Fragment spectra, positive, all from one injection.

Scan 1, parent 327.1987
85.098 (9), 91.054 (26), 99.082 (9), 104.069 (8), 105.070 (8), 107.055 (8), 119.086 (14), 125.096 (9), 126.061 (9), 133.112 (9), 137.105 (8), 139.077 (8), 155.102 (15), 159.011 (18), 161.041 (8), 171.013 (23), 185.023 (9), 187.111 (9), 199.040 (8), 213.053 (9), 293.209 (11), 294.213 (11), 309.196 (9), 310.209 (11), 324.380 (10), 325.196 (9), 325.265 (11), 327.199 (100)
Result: Best ion formula, uncertain: C18H31O3S+. Possibly formed in the source. It comes off at 6.1 min.

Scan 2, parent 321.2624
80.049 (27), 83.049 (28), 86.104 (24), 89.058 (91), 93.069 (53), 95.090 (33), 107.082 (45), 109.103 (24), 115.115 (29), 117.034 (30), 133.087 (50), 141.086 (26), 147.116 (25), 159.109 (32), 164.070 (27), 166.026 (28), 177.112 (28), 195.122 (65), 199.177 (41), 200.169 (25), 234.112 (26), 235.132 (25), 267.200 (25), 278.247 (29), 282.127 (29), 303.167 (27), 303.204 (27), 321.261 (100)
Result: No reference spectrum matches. Formula: undetermined. Low-mass fragments fit 147.116 C11H15+, 133.087 C6H13O3+, 80.049 C5H6N+. Often a marker: 133.087 (polyethylene glycol unit); isomers are possible. It comes off at 5.9 min.

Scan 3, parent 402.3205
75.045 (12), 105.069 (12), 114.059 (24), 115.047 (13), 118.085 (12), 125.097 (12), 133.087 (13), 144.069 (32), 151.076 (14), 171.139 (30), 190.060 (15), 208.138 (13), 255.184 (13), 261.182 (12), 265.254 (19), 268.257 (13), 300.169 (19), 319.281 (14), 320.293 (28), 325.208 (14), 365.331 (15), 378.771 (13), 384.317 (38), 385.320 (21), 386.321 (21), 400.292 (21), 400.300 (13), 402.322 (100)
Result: Best ion formula, uncertain: C22H44NO5+. A better scan would help confirm this. It comes off at 6.0 min.

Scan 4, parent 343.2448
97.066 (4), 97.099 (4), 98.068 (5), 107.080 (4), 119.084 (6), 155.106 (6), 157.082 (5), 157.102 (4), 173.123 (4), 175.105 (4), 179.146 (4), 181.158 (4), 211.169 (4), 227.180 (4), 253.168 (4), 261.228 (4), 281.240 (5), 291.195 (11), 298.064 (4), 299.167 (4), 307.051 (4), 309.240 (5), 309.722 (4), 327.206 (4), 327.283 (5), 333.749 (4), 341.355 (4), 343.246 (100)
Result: Best ion formula, uncertain: C17H36NaO5+. Another ion of the same compound would help confirm this. It comes off at 5.9 min.

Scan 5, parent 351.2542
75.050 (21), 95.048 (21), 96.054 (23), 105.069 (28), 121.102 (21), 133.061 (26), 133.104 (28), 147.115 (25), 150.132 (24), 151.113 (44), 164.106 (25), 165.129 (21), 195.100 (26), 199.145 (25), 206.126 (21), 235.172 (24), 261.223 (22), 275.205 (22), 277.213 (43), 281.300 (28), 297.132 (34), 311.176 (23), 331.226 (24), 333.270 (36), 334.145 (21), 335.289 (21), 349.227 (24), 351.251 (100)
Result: Best ion formula, uncertain: C21H35O4+. A better scan would help confirm this. Much of the strong signal is not assigned to this ion. It comes off at 6.1 min.

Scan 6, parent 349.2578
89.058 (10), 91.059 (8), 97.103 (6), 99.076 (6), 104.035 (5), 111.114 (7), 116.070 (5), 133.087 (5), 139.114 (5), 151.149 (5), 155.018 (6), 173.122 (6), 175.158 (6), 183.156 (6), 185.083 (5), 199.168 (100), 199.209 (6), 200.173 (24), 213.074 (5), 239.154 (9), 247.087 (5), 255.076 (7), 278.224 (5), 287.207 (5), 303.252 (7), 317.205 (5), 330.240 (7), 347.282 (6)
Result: Ion C18H37O6+, likely [M+H]+ of C18H36O6; structure open. A better scan would help confirm this. It comes off at 5.9 min.
Peak formulas, by exact mass: m/z 303.252 C17H35O4+; m/z 199.168 C12H23O2+; m/z 151.149 C11H19+; m/z 133.087 C6H13O3+
Chance of each structure for C18H36O6 [M+H]+: 0.21 2-[2-[2-(2-hydroxyethoxy)ethoxy]ethoxy]ethyl decanoate, CCCCCCCCCC(=O)OCCOCCOCCOCCO; 0.15 12-[2-[2-(2-hydroxyethoxy)ethoxy]ethoxy]dodecanoic acid, O=C(O)CCCCCCCCCCCOCCOCCOCCO; 0.04 CCCCCCCCC(C=O)C(CO)OCCOCCOCCO; 0.60 none of these

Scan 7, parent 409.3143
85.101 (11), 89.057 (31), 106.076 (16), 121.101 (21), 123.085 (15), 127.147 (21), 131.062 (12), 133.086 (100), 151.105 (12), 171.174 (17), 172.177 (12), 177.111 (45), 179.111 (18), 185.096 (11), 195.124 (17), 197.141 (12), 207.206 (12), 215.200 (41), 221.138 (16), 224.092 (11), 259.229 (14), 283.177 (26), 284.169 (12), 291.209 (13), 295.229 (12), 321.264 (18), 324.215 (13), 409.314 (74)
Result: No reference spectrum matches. Formula: undetermined. Low-mass fragments fit 133.086 C6H13O3+, 127.147 C9H19+, 121.101 C9H13+, 85.101 C6H13+. Often a marker: 133.086 (polyethylene glycol unit); isomers are possible. It comes off at 5.8 min.

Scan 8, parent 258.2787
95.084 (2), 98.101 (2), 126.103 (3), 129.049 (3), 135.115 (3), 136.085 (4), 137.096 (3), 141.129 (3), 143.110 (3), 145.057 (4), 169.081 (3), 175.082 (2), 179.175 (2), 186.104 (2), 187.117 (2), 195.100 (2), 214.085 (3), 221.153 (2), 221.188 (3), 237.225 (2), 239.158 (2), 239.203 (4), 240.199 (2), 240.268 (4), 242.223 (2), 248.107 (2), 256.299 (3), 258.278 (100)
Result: Best ion formula, uncertain: C16H36NO+. A better scan would help confirm this. It comes off at 6.0 min.

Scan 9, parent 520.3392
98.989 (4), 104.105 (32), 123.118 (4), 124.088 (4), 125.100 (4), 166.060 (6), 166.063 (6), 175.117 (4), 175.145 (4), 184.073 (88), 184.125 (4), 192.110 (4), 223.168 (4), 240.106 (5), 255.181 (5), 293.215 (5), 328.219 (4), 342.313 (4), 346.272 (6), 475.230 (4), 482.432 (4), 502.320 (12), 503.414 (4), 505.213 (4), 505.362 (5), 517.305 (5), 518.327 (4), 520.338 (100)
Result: Probably LPC 18:2, C26H50NO7P, as [M+H]+. It comes off at 5.9 min.
Peak formulas, by exact mass: m/z 520.338 precursor; m/z 223.168 C14H23O2+; m/z 184.073 C5H15NO4P+; m/z 166.063 C5H13NO3P+

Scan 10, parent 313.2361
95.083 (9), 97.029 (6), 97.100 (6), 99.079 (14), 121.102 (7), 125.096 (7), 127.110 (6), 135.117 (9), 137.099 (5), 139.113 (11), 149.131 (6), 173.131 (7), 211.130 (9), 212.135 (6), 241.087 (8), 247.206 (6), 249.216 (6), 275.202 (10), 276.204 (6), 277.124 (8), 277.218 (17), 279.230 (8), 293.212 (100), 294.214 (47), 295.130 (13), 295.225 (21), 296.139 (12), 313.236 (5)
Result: Best ion formula, uncertain: C18H33O4+. It comes off at 6.0 min.

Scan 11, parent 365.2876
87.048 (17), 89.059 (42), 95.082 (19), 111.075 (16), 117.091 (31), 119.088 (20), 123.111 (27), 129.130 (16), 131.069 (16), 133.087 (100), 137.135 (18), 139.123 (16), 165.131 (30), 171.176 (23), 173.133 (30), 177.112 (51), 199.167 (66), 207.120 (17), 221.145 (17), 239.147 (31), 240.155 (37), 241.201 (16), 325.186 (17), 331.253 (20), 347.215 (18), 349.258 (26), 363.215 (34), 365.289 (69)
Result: Best ion formula, uncertain: C19H41O6+. A better scan would help confirm this. Much of the strong signal is not assigned to this ion. It comes off at 5.9 min.

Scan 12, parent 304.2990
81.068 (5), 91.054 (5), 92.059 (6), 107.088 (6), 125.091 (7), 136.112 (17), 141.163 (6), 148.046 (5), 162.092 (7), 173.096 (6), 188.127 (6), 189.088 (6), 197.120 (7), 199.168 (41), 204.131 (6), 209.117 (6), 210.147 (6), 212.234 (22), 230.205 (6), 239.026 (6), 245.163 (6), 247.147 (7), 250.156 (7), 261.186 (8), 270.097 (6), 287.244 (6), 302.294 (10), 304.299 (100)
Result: Best ion formula, uncertain: C21H38N+. A better scan would help confirm this. It comes off at 5.9 min.

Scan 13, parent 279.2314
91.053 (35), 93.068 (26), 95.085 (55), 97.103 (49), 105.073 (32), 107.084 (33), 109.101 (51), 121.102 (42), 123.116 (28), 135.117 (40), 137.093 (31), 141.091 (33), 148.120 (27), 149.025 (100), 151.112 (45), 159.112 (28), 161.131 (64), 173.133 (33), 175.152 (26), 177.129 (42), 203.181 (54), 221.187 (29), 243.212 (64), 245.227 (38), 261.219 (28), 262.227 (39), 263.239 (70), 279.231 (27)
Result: Ion formula C18H31O2+; adduct and structure open. A better scan would help confirm this. It comes off at 5.8 min.

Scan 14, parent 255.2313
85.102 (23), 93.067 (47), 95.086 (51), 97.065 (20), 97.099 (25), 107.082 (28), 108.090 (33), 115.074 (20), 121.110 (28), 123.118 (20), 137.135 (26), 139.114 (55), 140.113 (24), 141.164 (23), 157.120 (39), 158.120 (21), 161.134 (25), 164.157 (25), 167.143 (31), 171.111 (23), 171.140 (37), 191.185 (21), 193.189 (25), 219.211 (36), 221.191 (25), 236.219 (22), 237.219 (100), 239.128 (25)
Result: Ion formula C16H31O2+; adduct and structure open. Much of the strong signal is not assigned to this ion. It comes off at 6.0 min.

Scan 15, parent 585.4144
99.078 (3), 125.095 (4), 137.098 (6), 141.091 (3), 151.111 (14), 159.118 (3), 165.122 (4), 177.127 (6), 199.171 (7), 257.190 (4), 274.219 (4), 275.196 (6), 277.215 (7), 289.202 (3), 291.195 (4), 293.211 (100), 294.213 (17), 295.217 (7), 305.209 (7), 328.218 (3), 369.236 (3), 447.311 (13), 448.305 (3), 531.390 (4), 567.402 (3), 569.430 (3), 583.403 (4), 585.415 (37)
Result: Best ion formula, uncertain: C36H57O6+. It comes off at 6.0 min.
Peak formulas, by exact mass: m/z 585.415 precursor; m/z 447.311 C27H43O5+; m/z 293.211 C18H29O3+; m/z 277.215 C18H29O2+; m/z 177.127 C12H17O+; m/z 151.111 C10H15O+; m/z 125.095 C8H13O+

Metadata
Listed for the study as a whole: Homo sapiens, environmental samples
Instrument: maXis
Preparation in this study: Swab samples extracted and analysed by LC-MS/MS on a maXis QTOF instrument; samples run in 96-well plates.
Material: house floor surface
Project: Amazon skin and environmental samples
